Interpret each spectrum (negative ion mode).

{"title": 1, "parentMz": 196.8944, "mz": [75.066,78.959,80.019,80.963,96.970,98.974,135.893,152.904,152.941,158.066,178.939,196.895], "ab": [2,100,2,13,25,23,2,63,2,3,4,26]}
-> Reads as inorganic or metal-containing ion. (p = 0.80). Elutes at 9.5 min. CE 57.

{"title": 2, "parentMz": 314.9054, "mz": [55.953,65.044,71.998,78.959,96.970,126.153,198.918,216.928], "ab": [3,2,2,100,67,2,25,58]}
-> Reads as inorganic or metal-containing ion. (p = 0.80). Elutes at 9.4 min. CE 57.

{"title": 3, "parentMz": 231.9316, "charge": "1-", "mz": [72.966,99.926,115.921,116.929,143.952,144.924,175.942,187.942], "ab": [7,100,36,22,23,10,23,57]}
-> Reads as inorganic or metal-containing ion. (p = 0.80). Elutes at 9.4 min. CE 57.

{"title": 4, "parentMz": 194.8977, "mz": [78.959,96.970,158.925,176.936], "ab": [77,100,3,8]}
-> Reads as inorganic or metal-containing ion. (p = 0.80) The spectrum may be mixed. Elutes at 9.4 min. CE 57.

{"title": 5, "parentMz": 132.0301, "mz": [71.014,88.040,89.966,104.929,106.014,115.003,115.953,132.030], "ab": [23,100,19,24,19,25,19,30], "ion": ["C3H3O2- loss of CH3NO2","C3H6NO2- loss of CO2","","","C2H4NO4- loss of C2H2","C4H3O4- loss of NH3","","C4H6NO4- precursor"]}
-> Composition C4H6NO4-; not identified further. A better scan would help confirm this. (p = 0.98). Elutes at 9.4 min. CE 57.

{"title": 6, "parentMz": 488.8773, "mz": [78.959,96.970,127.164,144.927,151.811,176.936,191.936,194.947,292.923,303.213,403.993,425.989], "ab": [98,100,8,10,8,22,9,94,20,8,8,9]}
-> Reads as inorganic or metal-containing ion. (p = 0.80). Elutes at 9.4 min. CE 57.

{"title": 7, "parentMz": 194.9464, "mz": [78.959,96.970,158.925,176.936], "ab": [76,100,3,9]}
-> Reads as inorganic or metal-containing ion. (p = 0.80). Elutes at 9.4 min. CE 57.

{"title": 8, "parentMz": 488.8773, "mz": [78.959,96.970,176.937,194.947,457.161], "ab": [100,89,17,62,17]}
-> Reads as inorganic or metal-containing ion. (p = 0.80). Elutes at 9.5 min. CE 57.

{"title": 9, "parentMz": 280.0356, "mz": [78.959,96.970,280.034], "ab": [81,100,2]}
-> Reads as inorganic or metal-containing ion. (p = 0.65). Elutes at 9.4 min. CE 57.

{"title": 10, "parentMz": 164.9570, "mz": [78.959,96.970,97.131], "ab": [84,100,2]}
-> Reads as inorganic or metal-containing ion. A better scan would help confirm this. (p = 0.78). Elutes at 9.5 min. CE 57.

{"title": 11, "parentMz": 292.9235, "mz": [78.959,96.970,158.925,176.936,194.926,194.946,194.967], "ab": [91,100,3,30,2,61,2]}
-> Reads as inorganic or metal-containing ion. (p = 0.80). Elutes at 9.4 min. CE 57.

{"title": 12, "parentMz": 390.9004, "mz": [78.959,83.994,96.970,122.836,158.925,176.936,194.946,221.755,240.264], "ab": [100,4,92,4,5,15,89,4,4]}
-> Reads as inorganic or metal-containing ion. (p = 0.80). Elutes at 9.4 min. CE 57.

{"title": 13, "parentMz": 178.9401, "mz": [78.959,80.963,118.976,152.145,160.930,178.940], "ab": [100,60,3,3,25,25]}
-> Reads as inorganic or metal-containing ion. (p = 0.80). Elutes at 9.3 min. CE 57.

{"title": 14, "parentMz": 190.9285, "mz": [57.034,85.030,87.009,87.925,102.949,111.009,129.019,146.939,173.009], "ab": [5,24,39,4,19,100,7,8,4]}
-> Reads as inorganic or metal-containing ion. (p = 0.80) The spectrum may be mixed. Elutes at 9.5 min. CE 57.

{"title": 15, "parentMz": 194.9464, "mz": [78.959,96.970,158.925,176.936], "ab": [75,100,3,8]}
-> Reads as inorganic or metal-containing ion. (p = 0.80). Elutes at 9.4 min. CE 57.

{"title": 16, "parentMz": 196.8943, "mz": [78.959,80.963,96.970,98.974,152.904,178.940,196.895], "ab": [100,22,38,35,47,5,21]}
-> Reads as inorganic or metal-containing ion. (p = 0.80). Elutes at 9.4 min. CE 57.

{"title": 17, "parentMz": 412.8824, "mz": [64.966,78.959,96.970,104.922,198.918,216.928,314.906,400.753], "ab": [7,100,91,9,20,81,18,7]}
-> Reads as inorganic or metal-containing ion. (p = 0.80). Elutes at 9.4 min. CE 57.

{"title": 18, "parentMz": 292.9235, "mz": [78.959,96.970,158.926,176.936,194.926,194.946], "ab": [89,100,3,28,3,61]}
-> Reads as inorganic or metal-containing ion. (p = 0.80). Elutes at 9.4 min. CE 57.

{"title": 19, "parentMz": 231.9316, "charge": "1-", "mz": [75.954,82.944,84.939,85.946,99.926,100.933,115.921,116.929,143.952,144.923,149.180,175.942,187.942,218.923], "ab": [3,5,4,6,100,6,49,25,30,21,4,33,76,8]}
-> Reads as inorganic or metal-containing ion. (p = 0.80). Elutes at 9.5 min. CE 57.

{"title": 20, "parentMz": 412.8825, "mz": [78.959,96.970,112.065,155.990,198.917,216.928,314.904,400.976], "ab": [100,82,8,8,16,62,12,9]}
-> Reads as inorganic or metal-containing ion. (p = 0.80). Elutes at 9.5 min. CE 57.

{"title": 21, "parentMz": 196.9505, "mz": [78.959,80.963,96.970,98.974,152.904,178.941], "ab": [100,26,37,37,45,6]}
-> Reads as inorganic or metal-containing ion. (p = 0.80). Elutes at 9.4 min. CE 57.

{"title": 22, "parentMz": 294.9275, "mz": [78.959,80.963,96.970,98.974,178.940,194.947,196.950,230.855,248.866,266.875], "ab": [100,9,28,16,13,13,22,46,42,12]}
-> Reads as inorganic or metal-containing ion. (p = 0.80). Elutes at 9.4 min. CE 57.

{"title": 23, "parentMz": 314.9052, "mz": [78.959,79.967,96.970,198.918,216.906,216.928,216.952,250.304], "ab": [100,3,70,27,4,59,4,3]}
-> Reads as inorganic or metal-containing ion. (p = 0.80). Elutes at 9.4 min. CE 57.

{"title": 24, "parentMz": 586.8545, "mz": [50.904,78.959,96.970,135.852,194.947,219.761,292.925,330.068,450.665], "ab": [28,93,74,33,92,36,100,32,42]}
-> Reads as inorganic or metal-containing ion. (p = 0.80). Elutes at 9.4 min. CE 57.

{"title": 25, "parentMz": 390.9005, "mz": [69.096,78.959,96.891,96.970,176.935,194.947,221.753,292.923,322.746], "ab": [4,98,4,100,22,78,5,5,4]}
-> Reads as inorganic or metal-containing ion. (p = 0.80). Elutes at 9.4 min. CE 57.

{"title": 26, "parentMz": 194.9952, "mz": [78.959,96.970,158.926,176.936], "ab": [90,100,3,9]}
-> Reads as inorganic or metal-containing ion. (p = 0.80) The spectrum may be mixed. Elutes at 9.4 min. CE 57.

{"title": 27, "parentMz": 228.0642, "charge": "1-", "mz": [60.058,78.959,96.970,122.986,141.001,156.013,168.043], "ab": [2,100,10,5,4,9,49], "ion": ["","O3P- metaphosphate","H2O4P- dihydrogen phosphate","C2H4O4P-","","","C4H11NO4P- from *[N+](C)(C)CCOP(=O)([O-])O"]}
-> [M+HCOO]- of C5H14NO4P, probably Phosphocholine, C[N+](C)(C)CCOP(=O)([O-])O. (p = 0.88). Elutes at 9.3 min. CE 57.
Possible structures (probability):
  Phosphocholine, C[N+](C)(C)CCOP(=O)([O-])O as [M+HCOO]- (0.88)
  Demanyl phosphate, CN(C)CCOP(=O)(O)O as [M+CH3COO]- (0.03)
  other (0.09)

{"title": 28, "parentMz": 133.0141, "mz": [56.079,64.975,66.080,71.014,72.993,86.016,96.969,115.004], "ab": [30,26,27,55,33,25,36,100], "ion": ["","","","C3H3O2- loss of CH2O3","C2HO3- loss of C2H4O2","","","C4H3O4- loss of H2O"]}
-> Tentative composition C4H5O5-. A better scan would help confirm this. (p = 0.89) The spectrum may be mixed. Elutes at 9.4 min. CE 57.

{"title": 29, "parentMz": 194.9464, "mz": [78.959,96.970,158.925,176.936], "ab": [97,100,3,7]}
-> Reads as inorganic or metal-containing ion. (p = 0.80). Elutes at 9.5 min. CE 57.

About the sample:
Species: Homo sapiens; Rickettsia parkeri
Instrument: Thermo Q Exactive HF hybrid Orbitrap
Strain: A549
Time: 4 days
Treatment: Rickettsia parkeri infection
Material: A549 cells
This injection: genotype: Rickettsia parkeri & human
Dataset: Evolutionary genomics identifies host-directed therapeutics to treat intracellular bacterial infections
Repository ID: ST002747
